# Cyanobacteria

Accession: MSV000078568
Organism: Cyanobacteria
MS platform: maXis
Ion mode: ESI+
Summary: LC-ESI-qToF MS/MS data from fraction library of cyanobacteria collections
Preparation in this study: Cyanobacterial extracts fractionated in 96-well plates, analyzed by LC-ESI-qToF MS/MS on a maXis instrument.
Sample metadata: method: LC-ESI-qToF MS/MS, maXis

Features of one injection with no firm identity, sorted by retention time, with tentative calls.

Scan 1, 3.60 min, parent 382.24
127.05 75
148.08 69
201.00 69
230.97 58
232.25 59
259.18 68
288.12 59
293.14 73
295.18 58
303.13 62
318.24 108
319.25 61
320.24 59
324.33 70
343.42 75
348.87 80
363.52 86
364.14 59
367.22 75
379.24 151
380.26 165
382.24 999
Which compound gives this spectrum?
Best ion formula, uncertain: C24H32NO3+. This spectrum alone may not be enough to confirm it.

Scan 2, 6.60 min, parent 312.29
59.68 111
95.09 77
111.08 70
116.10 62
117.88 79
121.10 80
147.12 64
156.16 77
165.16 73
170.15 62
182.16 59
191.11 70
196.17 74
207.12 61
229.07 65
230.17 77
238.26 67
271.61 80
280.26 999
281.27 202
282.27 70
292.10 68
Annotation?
Best ion formula, uncertain: C19H38NO2+. This scan alone may not settle the call. Estimated probability 0.64.

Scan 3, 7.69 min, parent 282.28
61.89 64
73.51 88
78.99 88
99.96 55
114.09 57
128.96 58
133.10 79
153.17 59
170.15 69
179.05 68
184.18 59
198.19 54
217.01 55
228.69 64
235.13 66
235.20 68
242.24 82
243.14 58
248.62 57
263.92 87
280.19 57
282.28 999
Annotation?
The ion is C18H36NO+. This scan alone may not settle the call.

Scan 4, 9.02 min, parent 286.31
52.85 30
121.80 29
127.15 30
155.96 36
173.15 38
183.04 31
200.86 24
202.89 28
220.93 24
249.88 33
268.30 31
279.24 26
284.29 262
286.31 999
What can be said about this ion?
Best ion formula, uncertain: C18H40NO+. This scan alone may not settle the call.

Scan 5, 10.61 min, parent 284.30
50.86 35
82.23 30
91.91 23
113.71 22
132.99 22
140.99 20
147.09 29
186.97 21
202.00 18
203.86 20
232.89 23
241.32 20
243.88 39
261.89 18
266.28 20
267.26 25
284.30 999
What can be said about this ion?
Best ion formula, uncertain: C18H38NO+. This scan alone may not settle the call.

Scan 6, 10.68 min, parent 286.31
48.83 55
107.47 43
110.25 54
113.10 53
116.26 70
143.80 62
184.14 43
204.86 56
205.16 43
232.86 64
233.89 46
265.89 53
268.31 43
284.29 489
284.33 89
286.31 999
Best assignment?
Best ion formula, uncertain: C18H40NO+. This scan alone may not settle the call.

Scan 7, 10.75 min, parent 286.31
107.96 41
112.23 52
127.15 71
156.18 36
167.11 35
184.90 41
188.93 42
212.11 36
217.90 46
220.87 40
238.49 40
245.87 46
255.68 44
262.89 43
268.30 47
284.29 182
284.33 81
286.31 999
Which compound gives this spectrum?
Best ion formula, uncertain: C18H40NO+. This scan alone may not settle the call.

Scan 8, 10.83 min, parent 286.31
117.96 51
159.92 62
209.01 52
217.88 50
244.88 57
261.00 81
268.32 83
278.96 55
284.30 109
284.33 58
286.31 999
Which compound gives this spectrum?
The ion is C18H40NO+. This scan alone may not settle the call.

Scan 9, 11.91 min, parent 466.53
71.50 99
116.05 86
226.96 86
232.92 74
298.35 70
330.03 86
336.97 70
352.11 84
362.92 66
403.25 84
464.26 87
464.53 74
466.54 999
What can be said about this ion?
Best ion formula, uncertain: C32H68N+. This scan alone may not settle the call.

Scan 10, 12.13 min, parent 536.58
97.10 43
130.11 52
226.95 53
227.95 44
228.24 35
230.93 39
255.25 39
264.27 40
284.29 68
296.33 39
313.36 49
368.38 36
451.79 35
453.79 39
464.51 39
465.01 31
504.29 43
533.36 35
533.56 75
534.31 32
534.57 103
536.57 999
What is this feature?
Best ion formula, uncertain: C36H74NO+. This scan alone may not settle the call.
